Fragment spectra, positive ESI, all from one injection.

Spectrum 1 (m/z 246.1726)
  81.071:287 = C6H9+
  107.087:197 = C8H11+
  109.066:999 = C7H9O+
  123.082:211 = C8H11O+
  123.118:208 = C9H15+
  135.082:320 = C9H11O+
  169.088:526 = C9H13O3+
  193.124:360 = C12H17O2+
  211.135:215 = C12H19O3+
  229.145:143 = C12H21O4+
Interpretation: Best ion formula, uncertain: C12H24NO4+. Another ion of the same compound would help confirm this. (p = 0.56). Retention time: 285 s.

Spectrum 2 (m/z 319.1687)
  106.066:144 = C7H8N+
  124.077:64 = C7H10NO+
  132.082:58 = C9H10N+
  134.061:120 = C8H8NO+
  135.069:70
  148.077:999 = C9H10NO+
  166.088:860 = C9H12NO2+
  194.083:427 = C10H12NO3+
  273.162:233 = C16H21N2O2+
  301.157:205 = C17H21N2O3+
Interpretation: Best ion formula, uncertain: C17H23N2O4+. A better scan would help confirm this. (p = 0.67). Retention time: 287 s.

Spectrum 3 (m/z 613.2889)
  126.023:591 = C2H8NO3S+
  159.119:162
  209.134:163
  227.145:146
  319.245:182
  337.256:315
  462.271:999
  480.282:610
  498.292:450 = C23H48NO6S2+
  516.306:175
Interpretation: Tentatively 3-Sulfocholyltaurine, CC(CCC(=O)NCCS(=O)(=O)O)C1CCC2C3C(O)CC4CC(OS(=O)(=O)O)CCC4(C)C3CC(O)C12C or a related isomer (C26H45NO10S2, [M+NH4]+). Class: Steroids and steroid derivatives. (p = 0.52). Retention time: 287 s.
Candidates for C26H45NO10S2 [M+NH4]+, with the chance of each: 3-Sulfocholyltaurine, CC(CCC(=O)NCCS(=O)(=O)O)C1CCC2C3C(O)CC4CC(OS(=O)(=O)O)CCC4(C)C3CC(O)C12C 0.26; CC(CCC(=O)NCCS(=O)(=O)O)C1CCC2C3C(OS(=O)(=O)O)CC4CC(O)CCC4(C)C3CC(O)C12C 0.16; none of these 0.58

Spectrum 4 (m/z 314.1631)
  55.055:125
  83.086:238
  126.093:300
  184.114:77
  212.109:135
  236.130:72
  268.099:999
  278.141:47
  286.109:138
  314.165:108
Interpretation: Best ion formula, uncertain: C15H24NO6+. A better scan would help confirm this. Some main peaks are unassigned, so the spectrum may be mixed. Retention time: 287 s.

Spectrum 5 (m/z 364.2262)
  106.066:80 = C7H8N+
  134.061:80 = C8H8NO+
  135.069:52
  148.077:999 = C9H10NO+
  166.088:932 = C9H12NO2+
  194.083:406 = C10H12NO3+
  273.163:174 = C16H21N2O2+
  291.173:92
  301.157:399 = C17H21N2O3+
  319.168:587 = C17H23N2O4+
Interpretation: Best ion formula, uncertain: C19H30N3O4+. This spectrum alone may not be enough to confirm it. (p = 0.55). Retention time: 288 s.

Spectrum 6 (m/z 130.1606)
  57.071:103 = C4H9+
  71.930:31
  74.024:141
  74.097:131 = C4H12N+
  78.000:42
  84.082:59
  87.005:103
  88.113:601 = C5H14N+
  89.941:40
  130.160:999 = C8H20N+ precursor
Interpretation: Best ion formula, uncertain: C8H20N+. Class: Organonitrogen compounds. A better scan would help confirm this. (p = 0.88). Retention time: 288 s.

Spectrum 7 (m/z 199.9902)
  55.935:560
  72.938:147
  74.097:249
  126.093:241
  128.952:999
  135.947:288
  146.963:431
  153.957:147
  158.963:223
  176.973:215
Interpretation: Likely inorganic or metal-containing ion. (p = 0.80). Retention time: 290 s.

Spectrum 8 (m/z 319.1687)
  106.066:145 = C7H8N+
  124.077:58 = C7H10NO+
  134.061:105 = C8H8NO+
  148.077:999 = C9H10NO+
  166.088:846 = C9H12NO2+
  176.072:53 = C10H10NO2+
  194.083:398 = C10H12NO3+
  273.162:244 = C16H21N2O2+
  301.157:204 = C17H21N2O3+
  319.168:65 = C17H23N2O4+ precursor
Interpretation: Best ion formula, uncertain: C17H23N2O4+. A better scan would help confirm this. (p = 0.77). Retention time: 290 s.

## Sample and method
Organism: Mus musculus
Mass spectrometer: Q Exactive
Project: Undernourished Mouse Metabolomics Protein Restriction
